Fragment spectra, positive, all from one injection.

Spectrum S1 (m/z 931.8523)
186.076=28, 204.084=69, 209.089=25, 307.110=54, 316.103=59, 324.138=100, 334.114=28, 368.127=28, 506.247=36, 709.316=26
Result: No confident formula. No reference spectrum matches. It comes off at 82 s.

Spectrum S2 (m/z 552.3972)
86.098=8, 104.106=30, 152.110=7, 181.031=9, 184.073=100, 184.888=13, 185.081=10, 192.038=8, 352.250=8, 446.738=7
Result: Tentatively the lipid LPC 20:0 (C28H58NO7P, [M+H]+). This scan alone may not settle the call. It comes off at 312 s.
Annotated peaks: m/z 185.081 C9H13O4+; m/z 184.073 C5H15NO4P+; m/z 104.106 C5H14NO+; m/z 86.098 C5H12N+

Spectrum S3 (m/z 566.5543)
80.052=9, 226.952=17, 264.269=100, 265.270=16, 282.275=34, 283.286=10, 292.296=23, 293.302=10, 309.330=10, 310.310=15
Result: Tentatively the lipid Cer 36:1;O2 (C36H71NO3, [M+H]+). It comes off at 454 s.
Annotated peaks: m/z 310.310 C20H40NO+; m/z 264.269 C18H34N+

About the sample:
Source: Mus musculus
MS platform: impact
Genotype: ApoE knockout
Material: feces
Dataset: ApoE-Knockout Mice Hypoxia Antibiotics
MassIVE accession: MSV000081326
